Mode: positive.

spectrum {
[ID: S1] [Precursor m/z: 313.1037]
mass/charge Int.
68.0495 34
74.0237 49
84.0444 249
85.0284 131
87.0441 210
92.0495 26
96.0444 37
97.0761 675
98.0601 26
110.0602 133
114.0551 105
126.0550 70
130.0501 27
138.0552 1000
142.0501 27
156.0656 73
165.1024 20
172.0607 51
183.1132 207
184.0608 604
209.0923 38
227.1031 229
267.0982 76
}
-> Best ion formula, uncertain: C13H17N2O7+. tR 1.6 min.
Annotated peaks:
74.0237 C2H4NO2+
84.0444 C4H6NO+
85.0284 C4H5O2+
87.0441 C4H7O2+
97.0761 C5H9N2+
110.0602 C6H8NO+
114.0551 C5H8NO2+ (loss of C8H9NO5)
126.0550 C6H8NO2+ (loss of C7H9NO5)
138.0552 C7H8NO2+ (loss of C6H9NO5)
156.0656 C7H10NO3+ (loss of C6H7NO4)
172.0607 C7H10NO4+ (loss of C6H7NO3)
183.1132 C9H15N2O2+ (loss of C4H2O5)
184.0608 C8H10NO4+ (loss of C5H7NO3)
227.1031 C10H15N2O4+ (loss of C3H2O3)
267.0982 C12H15N2O5+ (loss of CH2O2)

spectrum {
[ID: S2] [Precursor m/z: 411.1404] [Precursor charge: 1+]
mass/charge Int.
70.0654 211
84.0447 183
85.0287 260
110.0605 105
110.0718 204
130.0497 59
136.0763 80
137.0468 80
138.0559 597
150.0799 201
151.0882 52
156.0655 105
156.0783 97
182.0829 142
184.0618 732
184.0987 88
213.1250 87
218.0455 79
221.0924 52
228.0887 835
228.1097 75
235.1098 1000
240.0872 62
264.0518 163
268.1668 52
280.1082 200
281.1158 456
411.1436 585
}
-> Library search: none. No formula scored well. By mass alone: 156.0655 C7H10NO3+, 130.0497 C5H8NO3+, 110.0605 C6H8NO+, 85.0287 C4H5O2+, 84.0447 C4H6NO+, 70.0654 C4H8N+. Possible markers: 84.0447 (glutamate or glutamine fragment), 70.0654 (proline immonium). tR 1.6 min.

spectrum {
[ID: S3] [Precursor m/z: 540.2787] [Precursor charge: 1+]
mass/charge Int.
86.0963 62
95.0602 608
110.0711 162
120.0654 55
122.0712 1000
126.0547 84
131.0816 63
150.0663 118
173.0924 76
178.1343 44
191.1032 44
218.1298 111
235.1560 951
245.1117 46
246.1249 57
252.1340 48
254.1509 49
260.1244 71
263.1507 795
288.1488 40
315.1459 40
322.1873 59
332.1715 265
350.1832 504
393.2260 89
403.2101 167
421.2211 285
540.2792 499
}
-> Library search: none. No formula scored well. By mass alone: 173.0924 C7H13N2O3+, 131.0816 C5H11N2O2+, 126.0547 C6H8NO2+, 122.0712 C6H8N3+, 120.0654 C4H10NO3+, 110.0711 C5H8N3+, 95.0602 C5H7N2+, 86.0963 C5H12N+. Possible markers: 110.0711 (histidine immonium). tR 1.7 min.

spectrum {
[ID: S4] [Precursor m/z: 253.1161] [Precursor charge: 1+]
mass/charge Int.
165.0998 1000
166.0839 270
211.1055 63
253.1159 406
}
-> [M+Na]+ of C10H18N2O4, probably N,N'-Diacetyl-lysine, CC(=O)NCCCCC(NC(C)=O)C(=O)O. tR 1.7 min.
Chance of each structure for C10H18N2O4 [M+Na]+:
N,N'-Diacetyl-lysine, CC(=O)NCCCCC(NC(C)=O)C(=O)O (80%)
not listed (20%)
Annotated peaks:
165.0998 C7H14N2NaO+ (loss of C3H4O3)
166.0839 C7H13NNaO2+ (loss of C3H5NO2)
211.1055 C8H16N2NaO3+ (loss of C2H2O)
253.1159 C10H18N2NaO4+ (precursor)

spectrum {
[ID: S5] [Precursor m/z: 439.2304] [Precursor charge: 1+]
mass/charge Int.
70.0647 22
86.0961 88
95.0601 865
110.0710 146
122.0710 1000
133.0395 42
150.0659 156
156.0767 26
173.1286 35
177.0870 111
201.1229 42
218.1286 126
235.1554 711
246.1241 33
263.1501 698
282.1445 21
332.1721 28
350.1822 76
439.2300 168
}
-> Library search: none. Candidate ion formulas, none certain: C19H31N6O6+ 0.50. By mass alone: 122.0710 C6H8N3+, 110.0710 C5H8N3+, 95.0601 C5H7N2+, 86.0961 C5H12N+. tR 1.7 min.

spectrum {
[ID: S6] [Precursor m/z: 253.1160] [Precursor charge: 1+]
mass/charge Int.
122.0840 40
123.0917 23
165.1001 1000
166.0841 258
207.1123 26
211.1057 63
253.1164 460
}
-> [M+Na]+ of C10H18N2O4, probably N,N'-Diacetyl-lysine, CC(=O)NCCCCC(NC(C)=O)C(=O)O. tR 1.8 min.
Chance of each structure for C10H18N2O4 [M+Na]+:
N,N'-Diacetyl-lysine, CC(=O)NCCCCC(NC(C)=O)C(=O)O (80%)
not listed (20%)
Annotated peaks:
165.1001 C7H14N2NaO+ (loss of C3H4O3)
166.0841 C7H13NNaO2+ (loss of C3H5NO2)
211.1057 C8H16N2NaO3+ (loss of C2H2O)
253.1164 C10H18N2NaO4+ (precursor)

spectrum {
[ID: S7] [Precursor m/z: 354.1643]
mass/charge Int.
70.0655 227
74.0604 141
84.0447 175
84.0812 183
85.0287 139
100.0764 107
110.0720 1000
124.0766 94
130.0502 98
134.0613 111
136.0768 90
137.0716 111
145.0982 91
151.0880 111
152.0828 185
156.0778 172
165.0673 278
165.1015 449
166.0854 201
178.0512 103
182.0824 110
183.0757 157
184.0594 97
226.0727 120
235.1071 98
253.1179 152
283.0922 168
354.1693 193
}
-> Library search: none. No formula scored well. By mass alone: 130.0502 C5H8NO3+, 85.0287 C4H5O2+, 84.0812 C5H10N+, 84.0447 C4H6NO+, 74.0604 C3H8NO+, 70.0655 C4H8N+. Possible markers: 84.0812 (lysine or pipecolate immonium), 84.0447 (glutamate or glutamine fragment), 70.0655 (proline immonium). tR 1.8 min.

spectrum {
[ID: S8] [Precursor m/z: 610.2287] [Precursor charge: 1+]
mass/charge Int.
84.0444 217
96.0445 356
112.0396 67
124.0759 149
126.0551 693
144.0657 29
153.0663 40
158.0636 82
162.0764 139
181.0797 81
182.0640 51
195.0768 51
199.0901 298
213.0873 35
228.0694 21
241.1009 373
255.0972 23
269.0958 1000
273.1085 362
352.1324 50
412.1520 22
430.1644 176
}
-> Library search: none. No formula scored well. Losses from the precursor: C6H12O6 to 430.1644. By mass alone: 162.0764 C6H12NO4+, 126.0551 C6H8NO2+, 124.0759 C7H10NO+, 112.0396 C5H6NO2+, 96.0445 C5H6NO+, 84.0444 C4H6NO+. Possible markers: 84.0444 (glutamate or glutamine fragment). tR 1.8 min.

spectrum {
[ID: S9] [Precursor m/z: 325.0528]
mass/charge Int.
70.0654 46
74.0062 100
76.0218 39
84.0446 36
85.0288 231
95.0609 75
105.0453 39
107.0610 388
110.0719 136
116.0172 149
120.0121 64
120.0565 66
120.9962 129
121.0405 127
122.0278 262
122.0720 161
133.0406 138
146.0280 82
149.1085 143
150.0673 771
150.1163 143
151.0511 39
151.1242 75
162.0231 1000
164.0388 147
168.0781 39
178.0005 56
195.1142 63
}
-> Composition C10H17N2O6S2+; not identified further. This scan alone may not settle the call. tR 1.8 min.
Annotated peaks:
70.0654 C4H8N+
74.0062 C2H4NS+
85.0288 C4H5O2+
95.0609 C5H7N2+
107.0610 C6H7N2+
116.0172 C4H6NOS+
120.0121 C3H6NO2S+
120.9962 C3H5O3S+
121.0405 C6H5N2O+
122.0278 C3H8NO2S+
122.0720 C8H10O+•
133.0406 C7H5N2O+ (loss of C3H12O5S2)
150.0673 C9H10O2+•

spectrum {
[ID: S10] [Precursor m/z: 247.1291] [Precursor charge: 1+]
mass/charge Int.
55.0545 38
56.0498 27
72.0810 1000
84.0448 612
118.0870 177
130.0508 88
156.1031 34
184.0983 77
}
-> [M+H]+ of C10H18N2O5, probably gamma-glutamylvaline, CC(C)C(NC(=O)CCC(N)C(=O)O)C(=O)O. tR 1.8 min.
Chance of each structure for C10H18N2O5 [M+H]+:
gamma-glutamylvaline, CC(C)C(NC(=O)CCC(N)C(=O)O)C(=O)O (71%)
2-amino-5-[[(1S)-1-carboxybutyl]amino]-5-oxopentanoic acid, CCCC(NC(=O)CCC(N)C(=O)O)C(=O)O (4%)
not listed (25%)
Annotated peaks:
72.0810 C4H10N+ valine immonium
84.0448 C4H6NO+ (loss of C6H13NO4)
118.0870 C5H12NO2+ (piece *NC(C(=O)O)C(C)C)
130.0508 C5H8NO3+ (piece *C(=O)CCC(N)C(=O)O)

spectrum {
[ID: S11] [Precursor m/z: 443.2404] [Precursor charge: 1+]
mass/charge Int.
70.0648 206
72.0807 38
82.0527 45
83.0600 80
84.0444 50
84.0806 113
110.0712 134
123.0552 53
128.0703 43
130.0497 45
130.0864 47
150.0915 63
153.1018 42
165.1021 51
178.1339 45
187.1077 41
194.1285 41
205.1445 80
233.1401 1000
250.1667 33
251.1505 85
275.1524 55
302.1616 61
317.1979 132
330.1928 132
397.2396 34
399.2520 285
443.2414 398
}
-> Best ion formula, uncertain: C22H31N6O4+. tR 2.0 min.
Annotated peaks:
70.0648 C4H8N+
83.0600 C4H7N2+
84.0444 C4H6NO+
84.0806 C5H10N+
110.0712 C5H8N3+
123.0552 C6H7N2O+
128.0703 C6H10NO2+
130.0497 C5H8NO3+
130.0864 C6H12NO2+
150.0915 C9H12NO+
153.1018 C8H13N2O+
165.1021 C9H13N2O+
178.1339 C10H16N3+
187.1077 C8H15N2O3+
194.1285 C10H16N3O+
205.1445 C11H17N4+
233.1401 C12H17N4O+
251.1505 C12H19N4O2+ (loss of C10H12N2O2)
302.1616 C15H20N5O2+ (loss of C7H11NO2)
317.1979 C17H25N4O2+ (loss of C5H6N2O2)
330.1928 C17H24N5O2+ (loss of C5H7NO2)
443.2414 C22H31N6O4+ (precursor)

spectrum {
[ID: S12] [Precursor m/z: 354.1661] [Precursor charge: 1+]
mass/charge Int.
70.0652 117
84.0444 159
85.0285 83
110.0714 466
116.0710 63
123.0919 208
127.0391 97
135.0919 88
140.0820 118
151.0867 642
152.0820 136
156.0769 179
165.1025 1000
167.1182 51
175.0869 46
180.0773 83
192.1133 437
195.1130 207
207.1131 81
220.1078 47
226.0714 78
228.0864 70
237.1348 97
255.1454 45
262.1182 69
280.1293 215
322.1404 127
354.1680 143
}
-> Best ion formula, uncertain: C16H24N3O6+. tR 2.0 min.
Annotated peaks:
70.0652 C4H8N+
84.0444 C4H6NO+
85.0285 C4H5O2+
110.0714 C5H8N3+
116.0710 C5H10NO2+
123.0919 C7H11N2+
127.0391 C6H7O3+
135.0919 C8H11N2+
140.0820 C6H10N3O+
151.0867 C8H11N2O+
152.0820 C7H10N3O+
156.0769 C6H10N3O2+ (loss of C10H14O4)
165.1025 C9H13N2O+ (loss of C7H11NO5)
167.1182 C9H15N2O+ (loss of C7H9NO5)
175.0869 C10H11N2O+ (loss of C6H13NO5)
180.0773 C8H10N3O2+ (loss of C8H14O4)
192.1133 C10H14N3O+ (loss of C6H10O5)
195.1130 C10H15N2O2+ (loss of C6H9NO4)
207.1131 C11H15N2O2+ (loss of C5H9NO4)
220.1078 C11H14N3O2+ (loss of C5H10O4)
226.0714 C10H12NO5+ (loss of C6H12N2O)
228.0864 C10H14NO5+ (loss of C6H10N2O)
262.1182 C13H16N3O3+ (loss of C3H8O3)
280.1293 C13H18N3O4+ (loss of C3H6O2)
322.1404 C15H20N3O5+ (loss of CH4O)
354.1680 C16H24N3O6+ (precursor)

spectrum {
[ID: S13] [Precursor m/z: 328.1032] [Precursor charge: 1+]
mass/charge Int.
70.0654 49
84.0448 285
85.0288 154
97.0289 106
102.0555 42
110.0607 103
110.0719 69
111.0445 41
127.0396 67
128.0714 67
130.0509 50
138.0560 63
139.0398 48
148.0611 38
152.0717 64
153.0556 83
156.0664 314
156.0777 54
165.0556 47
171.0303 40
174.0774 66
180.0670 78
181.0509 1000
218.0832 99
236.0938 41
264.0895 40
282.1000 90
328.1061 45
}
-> Composition C14H18NO8+; not identified further. This scan alone may not settle the call. tR 2.0 min.

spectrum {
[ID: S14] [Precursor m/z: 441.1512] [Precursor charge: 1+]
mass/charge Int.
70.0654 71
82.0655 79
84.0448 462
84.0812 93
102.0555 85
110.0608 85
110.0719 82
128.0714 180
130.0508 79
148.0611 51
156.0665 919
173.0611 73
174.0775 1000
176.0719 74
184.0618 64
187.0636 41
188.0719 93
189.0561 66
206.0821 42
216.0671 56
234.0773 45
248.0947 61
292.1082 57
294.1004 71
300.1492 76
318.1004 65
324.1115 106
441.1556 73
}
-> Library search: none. No formula scored well. By mass alone: 174.0775 C8H8N5+, 84.0812 C5H10N+, 84.0448 C4H6NO+, 82.0655 C5H8N+, 70.0654 C4H8N+. Possible markers: 84.0448 (glutamate or glutamine fragment). tR 2.1 min.

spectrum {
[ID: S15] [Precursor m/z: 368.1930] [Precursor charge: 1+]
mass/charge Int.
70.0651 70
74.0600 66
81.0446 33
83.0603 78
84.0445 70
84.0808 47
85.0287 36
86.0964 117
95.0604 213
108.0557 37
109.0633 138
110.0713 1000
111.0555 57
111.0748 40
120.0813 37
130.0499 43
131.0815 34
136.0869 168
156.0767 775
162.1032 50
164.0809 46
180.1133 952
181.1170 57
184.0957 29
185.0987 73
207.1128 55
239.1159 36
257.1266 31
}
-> Best ion formula, uncertain: C16H26N5O5+. tR 2.1 min.
Annotated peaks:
70.0651 C4H8N+
74.0600 C3H8NO+
83.0603 C4H7N2+
84.0445 C4H6NO+
84.0808 C5H10N+
86.0964 C5H12N+
95.0604 C5H7N2+
109.0633 C5H7N3+•
110.0713 C5H8N3+
111.0555 C5H7N2O+
130.0499 C5H8NO3+
136.0869 C7H10N3+
156.0767 C6H10N3O2+
162.1032 C9H12N3+
164.0809 C8H10N3O+
180.1133 C9H14N3O+ (loss of C7H12N2O4)
207.1128 C11H15N2O2+ (loss of C5H11N3O3)

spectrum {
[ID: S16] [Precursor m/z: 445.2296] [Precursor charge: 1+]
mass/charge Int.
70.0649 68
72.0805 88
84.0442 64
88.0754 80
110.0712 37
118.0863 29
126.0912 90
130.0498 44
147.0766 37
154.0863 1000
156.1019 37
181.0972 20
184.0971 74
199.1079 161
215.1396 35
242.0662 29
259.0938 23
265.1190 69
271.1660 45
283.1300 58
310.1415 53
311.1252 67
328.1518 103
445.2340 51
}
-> C19H33N4O8+; most likely C19H32N4O8 as [M+H]+. No structure assigned. This scan alone may not settle the call. tR 2.1 min.
Chance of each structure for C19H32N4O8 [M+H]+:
CC(C)C(NC(=O)C1CCCN1C(=O)C(CCC(=O)O)NC(=O)C(N)C(C)O)C(=O)O (in silico) (13%)
not listed (87%)
Annotated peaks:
70.0649 C4H8N+
72.0805 C4H10N+
84.0442 C4H6NO+
88.0754 C4H10NO+
126.0912 C7H12NO+
130.0498 C5H8NO3+
154.0863 C8H12NO2+
184.0971 C9H14NO3+
199.1079 C9H15N2O3+
265.1190 C13H17N2O4+ (loss of C6H16N2O4)
271.1660 C13H23N2O4+ (loss of C6H10N2O4)
445.2340 C19H33N4O8+ (precursor)

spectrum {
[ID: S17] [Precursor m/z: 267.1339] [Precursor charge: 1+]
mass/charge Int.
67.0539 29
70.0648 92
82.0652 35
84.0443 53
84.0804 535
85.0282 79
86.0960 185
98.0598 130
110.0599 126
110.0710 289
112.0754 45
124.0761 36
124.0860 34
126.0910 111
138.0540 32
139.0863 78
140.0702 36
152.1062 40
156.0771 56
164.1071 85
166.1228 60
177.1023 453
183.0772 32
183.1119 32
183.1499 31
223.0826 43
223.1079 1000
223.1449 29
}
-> C13H19N2O4+; most likely C13H18N2O4 as [M+H]+. No structure assigned. This scan alone may not settle the call. tR 2.2 min.
Annotated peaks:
70.0648 C4H8N+ (loss of C9H11NO4)
84.0443 C4H6NO+ (loss of C9H13NO3)
84.0804 C5H10N+ (loss of C8H9NO4)
85.0282 C4H5O2+ (loss of C9H14N2O2)
86.0960 C5H12N+ (loss of C8H7NO4)
98.0598 C5H8NO+ (loss of C8H11NO3)
110.0599 C6H8NO+ (loss of C7H11NO3)
126.0910 C7H12NO+ (loss of C6H7NO3)
139.0863 C7H11N2O+ (loss of C6H8O3)
152.1062 C9H14NO+ (loss of C4H5NO3)
164.1071 C10H14NO+ (loss of C3H5NO3)
166.1228 C10H16NO+ (loss of C3H3NO3)
177.1023 C10H13N2O+ (loss of C3H6O3)
223.1079 C11H15N2O3+ (loss of C2H4O)

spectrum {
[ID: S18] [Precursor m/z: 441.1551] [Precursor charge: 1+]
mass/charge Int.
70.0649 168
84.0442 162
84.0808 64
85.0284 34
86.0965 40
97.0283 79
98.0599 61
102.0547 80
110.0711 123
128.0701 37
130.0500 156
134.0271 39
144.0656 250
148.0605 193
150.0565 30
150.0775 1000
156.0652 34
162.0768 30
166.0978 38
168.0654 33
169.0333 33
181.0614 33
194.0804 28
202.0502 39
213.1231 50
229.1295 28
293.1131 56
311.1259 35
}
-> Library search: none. Candidate ion formulas, none certain: C17H25N6O6S+ 0.25. By mass alone: 150.0775 C6H8N5+, 148.0605 C5H10NO4+, 144.0656 C6H10NO3+, 130.0500 C5H8NO3+, 110.0711 C5H8N3+, 102.0547 C4H8NO2+, 98.0599 C5H8NO+, 97.0283 C5H5O2+, 84.0808 C5H10N+, 84.0442 C4H6NO+, 70.0649 C4H8N+. Possible markers: 84.0442 (glutamate or glutamine fragment), 70.0649 (proline immonium). tR 2.2 min.

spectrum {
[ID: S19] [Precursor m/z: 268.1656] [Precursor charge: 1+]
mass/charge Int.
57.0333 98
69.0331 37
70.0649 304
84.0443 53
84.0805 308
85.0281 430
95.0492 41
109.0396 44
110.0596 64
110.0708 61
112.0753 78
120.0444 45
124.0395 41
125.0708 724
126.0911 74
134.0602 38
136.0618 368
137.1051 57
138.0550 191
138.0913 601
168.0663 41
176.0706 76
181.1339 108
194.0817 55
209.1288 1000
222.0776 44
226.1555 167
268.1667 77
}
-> Best ion formula, uncertain: C13H22N3O3+. tR 2.3 min.
Annotated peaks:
57.0333 C3H5O+
70.0649 C4H8N+ (loss of C9H14N2O3)
84.0443 C4H6NO+ (loss of C9H16N2O2)
84.0805 C5H10N+ (loss of C8H12N2O3)
85.0281 C4H5O2+ (loss of C9H17N3O)
95.0492 C6H7O+ (loss of C7H15N3O2)
109.0396 C5H5N2O+ (loss of C8H17NO2)
110.0596 C6H8NO+ (loss of C7H14N2O2)
110.0708 C5H8N3+ (loss of C8H14O3)
112.0753 C6H10NO+ (loss of C7H12N2O2)
120.0444 C7H6NO+ (loss of C6H16N2O2)
124.0395 C6H6NO2+ (loss of C7H16N2O)
125.0708 C6H9N2O+ (loss of C7H13NO2)
126.0911 C7H12NO+ (loss of C6H10N2O2)
138.0550 C7H8NO2+ (loss of C6H14N2O)
138.0913 C8H12NO+ (loss of C5H10N2O2)
168.0663 C8H10NO3+ (loss of C5H12N2)
176.0706 C10H10NO2+ (loss of C3H12N2O)
181.1339 C10H17N2O+ (loss of C3H5NO2)
194.0817 C10H12NO3+ (loss of C3H10N2)
209.1288 C11H17N2O2+ (loss of C2H5NO)
226.1555 C11H20N3O2+ (loss of C2H2O)
268.1667 C13H22N3O3+ (precursor)

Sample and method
Species: Amycolatopsis japonicum
Mass spectrometer: Orbitrap ID-X
Preparation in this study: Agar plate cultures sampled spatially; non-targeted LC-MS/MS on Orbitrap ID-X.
Setting: agar plate
Genotype: EDDS gene deletion mutant
Study: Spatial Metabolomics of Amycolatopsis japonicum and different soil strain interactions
